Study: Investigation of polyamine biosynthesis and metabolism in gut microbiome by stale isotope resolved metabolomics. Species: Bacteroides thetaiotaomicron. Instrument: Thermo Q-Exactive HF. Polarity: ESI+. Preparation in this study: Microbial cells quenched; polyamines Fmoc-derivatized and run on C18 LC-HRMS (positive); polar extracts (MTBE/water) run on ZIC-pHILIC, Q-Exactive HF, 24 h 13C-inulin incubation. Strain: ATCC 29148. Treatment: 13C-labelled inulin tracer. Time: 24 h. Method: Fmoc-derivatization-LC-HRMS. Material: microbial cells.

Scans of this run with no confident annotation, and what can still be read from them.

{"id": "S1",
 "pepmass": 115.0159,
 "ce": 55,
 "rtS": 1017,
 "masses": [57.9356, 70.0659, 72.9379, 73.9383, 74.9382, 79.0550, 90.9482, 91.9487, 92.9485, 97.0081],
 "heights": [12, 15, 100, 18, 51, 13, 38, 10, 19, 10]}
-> Likely inorganic or metal-containing ion. The spectrum may be mixed.

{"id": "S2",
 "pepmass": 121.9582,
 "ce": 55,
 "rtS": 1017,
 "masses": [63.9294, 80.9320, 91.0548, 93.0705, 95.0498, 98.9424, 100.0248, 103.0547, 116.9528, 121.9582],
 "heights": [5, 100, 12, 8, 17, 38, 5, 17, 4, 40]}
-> Formula: undetermined. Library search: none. The spectrum may be mixed.

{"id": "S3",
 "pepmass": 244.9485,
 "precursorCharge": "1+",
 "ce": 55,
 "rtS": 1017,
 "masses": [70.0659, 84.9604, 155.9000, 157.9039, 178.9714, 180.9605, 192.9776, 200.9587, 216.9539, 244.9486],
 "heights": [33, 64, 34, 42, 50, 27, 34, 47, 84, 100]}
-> Likely inorganic or metal-containing ion.

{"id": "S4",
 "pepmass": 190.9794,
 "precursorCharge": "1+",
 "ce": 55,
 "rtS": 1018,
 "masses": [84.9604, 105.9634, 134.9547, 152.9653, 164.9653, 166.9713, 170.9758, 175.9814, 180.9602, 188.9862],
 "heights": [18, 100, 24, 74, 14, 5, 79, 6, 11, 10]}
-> Likely inorganic or metal-containing ion.

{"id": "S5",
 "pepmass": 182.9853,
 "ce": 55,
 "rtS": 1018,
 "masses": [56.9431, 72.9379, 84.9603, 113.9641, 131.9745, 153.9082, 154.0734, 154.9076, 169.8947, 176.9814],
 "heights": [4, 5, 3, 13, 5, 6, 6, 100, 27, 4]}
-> Likely inorganic or metal-containing ion. The spectrum may be mixed.

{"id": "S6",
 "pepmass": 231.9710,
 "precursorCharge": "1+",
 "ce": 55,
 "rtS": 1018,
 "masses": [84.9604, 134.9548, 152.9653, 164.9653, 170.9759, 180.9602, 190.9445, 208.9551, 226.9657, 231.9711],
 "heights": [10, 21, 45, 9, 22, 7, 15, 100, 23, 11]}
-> Likely inorganic or metal-containing ion.

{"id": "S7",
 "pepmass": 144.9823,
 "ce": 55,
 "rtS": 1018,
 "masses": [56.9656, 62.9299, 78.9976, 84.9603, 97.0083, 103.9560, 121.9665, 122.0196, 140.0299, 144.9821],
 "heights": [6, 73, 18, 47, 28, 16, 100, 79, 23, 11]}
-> Likely inorganic or metal-containing ion.

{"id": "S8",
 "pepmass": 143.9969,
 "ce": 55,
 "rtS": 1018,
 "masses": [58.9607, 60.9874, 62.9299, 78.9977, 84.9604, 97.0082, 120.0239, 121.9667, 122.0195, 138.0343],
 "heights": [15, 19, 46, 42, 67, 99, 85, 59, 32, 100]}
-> Likely inorganic or metal-containing ion. This scan alone may not settle the call.

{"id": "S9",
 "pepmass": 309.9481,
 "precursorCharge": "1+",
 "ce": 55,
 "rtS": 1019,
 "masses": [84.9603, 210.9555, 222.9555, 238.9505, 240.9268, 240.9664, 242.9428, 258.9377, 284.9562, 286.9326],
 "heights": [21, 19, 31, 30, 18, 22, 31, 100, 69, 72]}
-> Likely inorganic or metal-containing ion.

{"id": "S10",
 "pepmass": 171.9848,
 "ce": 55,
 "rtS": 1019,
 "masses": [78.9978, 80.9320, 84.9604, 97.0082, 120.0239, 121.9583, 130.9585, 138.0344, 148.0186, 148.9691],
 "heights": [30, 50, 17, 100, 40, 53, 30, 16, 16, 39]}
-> Likely inorganic or metal-containing ion. This scan alone may not settle the call.

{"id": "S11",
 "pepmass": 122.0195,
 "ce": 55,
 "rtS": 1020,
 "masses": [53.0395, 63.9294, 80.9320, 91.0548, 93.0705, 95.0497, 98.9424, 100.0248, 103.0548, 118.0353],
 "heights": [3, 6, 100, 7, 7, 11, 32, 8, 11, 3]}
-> Formula: undetermined. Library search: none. The spectrum may be mixed.

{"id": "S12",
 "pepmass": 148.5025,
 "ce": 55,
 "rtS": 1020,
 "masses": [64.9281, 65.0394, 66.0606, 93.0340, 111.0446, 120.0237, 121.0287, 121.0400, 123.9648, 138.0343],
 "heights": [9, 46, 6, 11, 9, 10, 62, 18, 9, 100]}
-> Formula: undetermined. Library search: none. The spectrum may be mixed.

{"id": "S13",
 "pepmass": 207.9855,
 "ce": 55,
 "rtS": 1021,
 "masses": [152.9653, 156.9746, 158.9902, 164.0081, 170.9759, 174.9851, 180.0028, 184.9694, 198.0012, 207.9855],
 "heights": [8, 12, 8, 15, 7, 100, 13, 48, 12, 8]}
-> Likely inorganic or metal-containing ion.

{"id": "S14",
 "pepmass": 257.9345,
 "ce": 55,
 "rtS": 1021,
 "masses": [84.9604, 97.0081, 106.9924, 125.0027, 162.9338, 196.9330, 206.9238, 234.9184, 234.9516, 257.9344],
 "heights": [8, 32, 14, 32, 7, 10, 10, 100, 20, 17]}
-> Likely inorganic or metal-containing ion.

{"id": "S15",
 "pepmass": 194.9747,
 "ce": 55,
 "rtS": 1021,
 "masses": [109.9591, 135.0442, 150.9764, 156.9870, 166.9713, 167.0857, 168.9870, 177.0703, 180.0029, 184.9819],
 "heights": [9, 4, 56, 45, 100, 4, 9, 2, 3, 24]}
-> Likely inorganic or metal-containing ion. The spectrum may be mixed.

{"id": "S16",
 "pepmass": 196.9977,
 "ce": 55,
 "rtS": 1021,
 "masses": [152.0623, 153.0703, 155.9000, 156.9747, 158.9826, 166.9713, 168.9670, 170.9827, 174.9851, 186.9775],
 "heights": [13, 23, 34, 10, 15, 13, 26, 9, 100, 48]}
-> Likely inorganic or metal-containing ion.

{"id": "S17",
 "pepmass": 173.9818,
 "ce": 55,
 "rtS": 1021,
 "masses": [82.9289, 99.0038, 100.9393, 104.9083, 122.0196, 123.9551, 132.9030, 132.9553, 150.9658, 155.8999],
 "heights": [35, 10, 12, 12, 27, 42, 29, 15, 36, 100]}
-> Likely inorganic or metal-containing ion. The spectrum may be mixed.

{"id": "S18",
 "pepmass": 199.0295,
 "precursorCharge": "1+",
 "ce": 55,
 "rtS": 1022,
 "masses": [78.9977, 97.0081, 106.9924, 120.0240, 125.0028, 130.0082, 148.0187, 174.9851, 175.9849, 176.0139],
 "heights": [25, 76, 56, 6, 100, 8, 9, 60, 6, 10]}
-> Reads as calcium adduct ion (CaC8H7N4+). This scan alone may not settle the call.

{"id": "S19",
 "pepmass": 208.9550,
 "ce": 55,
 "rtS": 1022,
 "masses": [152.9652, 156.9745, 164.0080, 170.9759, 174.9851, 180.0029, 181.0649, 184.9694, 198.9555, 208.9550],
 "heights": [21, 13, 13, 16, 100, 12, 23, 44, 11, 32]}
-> Likely inorganic or metal-containing ion.

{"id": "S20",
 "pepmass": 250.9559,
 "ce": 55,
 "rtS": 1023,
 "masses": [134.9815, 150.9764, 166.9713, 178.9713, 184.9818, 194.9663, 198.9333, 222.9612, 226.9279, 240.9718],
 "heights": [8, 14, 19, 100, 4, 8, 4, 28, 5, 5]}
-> Likely inorganic or metal-containing ion.

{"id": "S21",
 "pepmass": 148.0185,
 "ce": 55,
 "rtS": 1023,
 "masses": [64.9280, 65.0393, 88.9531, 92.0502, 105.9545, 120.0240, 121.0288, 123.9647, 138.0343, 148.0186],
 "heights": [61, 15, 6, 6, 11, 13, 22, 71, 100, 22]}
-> Likely inorganic or metal-containing ion. This scan alone may not settle the call.

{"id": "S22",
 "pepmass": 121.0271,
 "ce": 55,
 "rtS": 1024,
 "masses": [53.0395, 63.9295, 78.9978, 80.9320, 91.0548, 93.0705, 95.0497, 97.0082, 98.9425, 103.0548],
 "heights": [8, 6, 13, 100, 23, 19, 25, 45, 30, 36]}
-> Formula: undetermined. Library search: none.

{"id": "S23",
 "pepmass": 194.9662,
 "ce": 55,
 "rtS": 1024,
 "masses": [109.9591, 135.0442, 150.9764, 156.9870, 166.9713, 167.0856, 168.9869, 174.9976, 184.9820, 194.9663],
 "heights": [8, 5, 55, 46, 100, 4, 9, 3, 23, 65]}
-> Neutral losses: CO to 166.9713, CO2 to 150.9764. Formula: undetermined. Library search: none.

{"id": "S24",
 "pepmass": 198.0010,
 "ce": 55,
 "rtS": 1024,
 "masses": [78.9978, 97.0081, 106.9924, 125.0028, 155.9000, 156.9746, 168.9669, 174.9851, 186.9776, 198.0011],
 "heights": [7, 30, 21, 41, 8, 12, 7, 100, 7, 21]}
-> Reads as calcium adduct ion (CaC5H8N3OS+).

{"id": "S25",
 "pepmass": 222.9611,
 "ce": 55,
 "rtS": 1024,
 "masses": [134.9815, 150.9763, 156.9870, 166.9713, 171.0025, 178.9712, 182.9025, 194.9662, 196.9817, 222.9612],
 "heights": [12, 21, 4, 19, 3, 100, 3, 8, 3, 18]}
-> Likely inorganic or metal-containing ion.

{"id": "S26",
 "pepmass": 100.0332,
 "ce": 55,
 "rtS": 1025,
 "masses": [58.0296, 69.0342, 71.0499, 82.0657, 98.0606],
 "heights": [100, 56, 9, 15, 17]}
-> Formula: undetermined. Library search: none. The spectrum may be mixed.

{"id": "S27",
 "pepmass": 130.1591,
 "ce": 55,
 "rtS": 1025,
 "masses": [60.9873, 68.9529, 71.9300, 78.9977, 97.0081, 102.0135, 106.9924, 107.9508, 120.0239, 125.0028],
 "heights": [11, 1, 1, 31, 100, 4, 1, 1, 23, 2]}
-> Ion formula probably C8H20N+. Much of the strong signal is not assigned to this ion. The spectrum may be mixed.

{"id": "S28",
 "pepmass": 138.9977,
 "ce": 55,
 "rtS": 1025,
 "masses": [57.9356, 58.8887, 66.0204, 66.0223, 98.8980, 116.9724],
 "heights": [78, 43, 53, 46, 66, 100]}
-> Likely inorganic or metal-containing ion. The spectrum may be mixed.

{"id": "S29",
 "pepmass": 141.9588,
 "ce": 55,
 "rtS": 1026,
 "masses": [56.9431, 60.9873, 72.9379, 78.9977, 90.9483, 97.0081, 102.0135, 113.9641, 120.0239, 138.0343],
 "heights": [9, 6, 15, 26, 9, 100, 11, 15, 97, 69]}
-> Reads as iron adduct ion (FeC3H4NO2+).

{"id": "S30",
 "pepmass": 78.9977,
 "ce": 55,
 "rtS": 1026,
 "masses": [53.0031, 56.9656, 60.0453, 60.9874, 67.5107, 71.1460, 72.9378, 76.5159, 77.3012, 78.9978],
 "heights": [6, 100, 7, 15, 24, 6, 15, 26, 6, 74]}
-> Likely inorganic or metal-containing ion. The spectrum may be mixed.
